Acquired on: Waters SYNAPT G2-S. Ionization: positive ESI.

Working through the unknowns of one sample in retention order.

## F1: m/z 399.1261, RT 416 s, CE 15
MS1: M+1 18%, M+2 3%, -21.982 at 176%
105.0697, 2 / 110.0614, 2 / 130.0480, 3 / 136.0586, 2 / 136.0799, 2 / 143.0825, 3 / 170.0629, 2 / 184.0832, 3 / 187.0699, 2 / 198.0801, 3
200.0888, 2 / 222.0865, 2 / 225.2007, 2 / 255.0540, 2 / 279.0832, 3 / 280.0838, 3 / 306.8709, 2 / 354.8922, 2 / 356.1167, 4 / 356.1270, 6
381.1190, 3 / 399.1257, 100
Precursor loses H2O to 381.1190. Small ions: 105.0697 C8H9+. No confident formula. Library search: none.

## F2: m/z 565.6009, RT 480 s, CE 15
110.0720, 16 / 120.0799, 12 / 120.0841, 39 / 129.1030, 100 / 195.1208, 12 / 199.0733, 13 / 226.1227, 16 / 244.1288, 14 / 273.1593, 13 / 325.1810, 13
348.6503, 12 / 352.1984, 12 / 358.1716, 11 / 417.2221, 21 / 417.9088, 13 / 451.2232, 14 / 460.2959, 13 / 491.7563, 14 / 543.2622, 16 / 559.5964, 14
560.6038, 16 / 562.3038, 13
Likely multiply charged ion. This ion alone may not settle the call. Confidence 0.90. The spectrum may be mixed.

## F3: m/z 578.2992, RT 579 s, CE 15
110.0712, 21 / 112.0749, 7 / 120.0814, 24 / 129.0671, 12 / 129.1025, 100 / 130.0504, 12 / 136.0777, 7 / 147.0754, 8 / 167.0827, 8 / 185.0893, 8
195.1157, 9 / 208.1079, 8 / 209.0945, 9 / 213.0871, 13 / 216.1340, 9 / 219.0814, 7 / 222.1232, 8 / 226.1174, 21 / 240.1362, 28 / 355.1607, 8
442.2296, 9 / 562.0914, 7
Small ions: 130.0504 C5H8NO3+, 129.1025 C6H13N2O+, 120.0814 C8H10N+, 110.0712 C5H8N3+. Often a marker: 120.0814 (phenylalanine immonium), 110.0712 (histidine immonium); isomers are possible. No confident formula. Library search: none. The spectrum may be mixed.

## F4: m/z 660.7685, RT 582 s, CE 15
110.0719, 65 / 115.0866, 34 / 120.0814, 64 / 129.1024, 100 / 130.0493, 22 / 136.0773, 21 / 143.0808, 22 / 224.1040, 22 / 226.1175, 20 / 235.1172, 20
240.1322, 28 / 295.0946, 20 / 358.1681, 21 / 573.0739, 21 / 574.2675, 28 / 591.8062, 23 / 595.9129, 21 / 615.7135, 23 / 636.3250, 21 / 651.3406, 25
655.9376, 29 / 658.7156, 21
Small ions: 120.0814 C8H10N+, 115.0866 C5H11N2O+. Often a marker: 120.0814 (phenylalanine immonium); isomers are possible. No confident formula. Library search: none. The spectrum may be mixed.

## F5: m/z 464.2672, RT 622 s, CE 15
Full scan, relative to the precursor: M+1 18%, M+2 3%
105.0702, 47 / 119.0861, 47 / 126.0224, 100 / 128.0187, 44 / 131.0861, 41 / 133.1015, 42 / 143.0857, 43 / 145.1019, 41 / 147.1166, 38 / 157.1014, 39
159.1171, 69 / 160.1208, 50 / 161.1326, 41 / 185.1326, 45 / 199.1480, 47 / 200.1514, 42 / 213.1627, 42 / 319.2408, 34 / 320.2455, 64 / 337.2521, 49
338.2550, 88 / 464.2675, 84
Small ions: 161.1326 C12H17+, 159.1171 C12H15+, 157.1014 C12H13+, 147.1166 C11H15+, 145.1019 C11H13+, 143.0857 C11H11+, 133.1015 C10H13+, 131.0861 C10H11+, 119.0861 C9H11+, 105.0702 C8H9+. No confident formula. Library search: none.

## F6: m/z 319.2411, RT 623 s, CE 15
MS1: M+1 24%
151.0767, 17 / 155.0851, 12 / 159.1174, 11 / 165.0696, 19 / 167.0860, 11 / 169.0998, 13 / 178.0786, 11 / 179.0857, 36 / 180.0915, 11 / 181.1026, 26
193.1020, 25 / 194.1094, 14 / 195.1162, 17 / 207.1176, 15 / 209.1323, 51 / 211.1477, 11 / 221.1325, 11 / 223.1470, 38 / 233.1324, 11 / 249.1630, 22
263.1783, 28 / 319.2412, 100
Best ion formula, uncertain: C24H31+. This ion alone may not settle the call. Confidence 0.74.
Annotated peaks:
- m/z 155.0851 C12H11+
- m/z 159.1174 C12H15+
- m/z 165.0696 C13H9+
- m/z 167.0860 C13H11+
- m/z 178.0786 C14H10+•
- m/z 179.0857 C14H11+
- m/z 181.1026 C14H13+
- m/z 193.1020 C15H13+
- m/z 194.1094 C15H14+•
- m/z 207.1176 C16H15+
- m/z 209.1323 C16H17+
- m/z 211.1477 C16H19+
- m/z 221.1325 C17H17+ loss of C7H14
- m/z 233.1324 C18H17+ loss of C6H14
- m/z 319.2412 C24H31+ precursor

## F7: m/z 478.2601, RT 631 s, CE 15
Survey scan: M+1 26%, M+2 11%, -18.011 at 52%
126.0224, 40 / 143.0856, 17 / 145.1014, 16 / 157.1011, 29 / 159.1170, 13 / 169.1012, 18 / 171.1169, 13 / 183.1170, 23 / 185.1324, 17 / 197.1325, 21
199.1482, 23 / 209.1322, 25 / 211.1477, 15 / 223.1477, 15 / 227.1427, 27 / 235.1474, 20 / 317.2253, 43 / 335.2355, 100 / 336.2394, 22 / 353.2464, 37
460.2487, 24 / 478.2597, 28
C26H40NO5S+; most likely C26H43NO7S as [M+H-2H2O]+. No structure assigned. Class: Steroids and steroid derivatives. Confidence 0.94.
Annotated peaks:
- m/z 126.0224 C2H8NO3S+
- m/z 143.0856 C11H11+
- m/z 145.1014 C11H13+
- m/z 157.1011 C12H13+
- m/z 159.1170 C12H15+
- m/z 169.1012 C13H13+
- m/z 171.1169 C13H15+
- m/z 183.1170 C14H15+
- m/z 185.1324 C14H17+
- m/z 197.1325 C15H17+
- m/z 199.1482 C15H19+
- m/z 209.1322 C16H17+
- m/z 211.1477 C16H19+
- m/z 223.1477 C17H19+
- m/z 227.1427 C16H19O+
- m/z 353.2464 C24H33O2+
- m/z 478.2597 C26H40NO5S+ precursor

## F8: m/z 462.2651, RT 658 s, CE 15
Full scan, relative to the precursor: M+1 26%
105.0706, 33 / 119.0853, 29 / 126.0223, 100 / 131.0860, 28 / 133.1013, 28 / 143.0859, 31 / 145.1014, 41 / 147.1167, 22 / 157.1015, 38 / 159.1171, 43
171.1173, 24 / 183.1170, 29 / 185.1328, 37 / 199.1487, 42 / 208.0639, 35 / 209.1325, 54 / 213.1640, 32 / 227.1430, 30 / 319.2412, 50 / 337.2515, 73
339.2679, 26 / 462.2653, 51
Small ions: 171.1173 C13H15+, 159.1171 C12H15+, 157.1015 C12H13+, 147.1167 C11H15+, 145.1014 C11H13+, 143.0859 C11H11+, 133.1013 C10H13+, 131.0860 C10H11+, 119.0853 C9H11+, 105.0706 C8H9+. No confident formula. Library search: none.
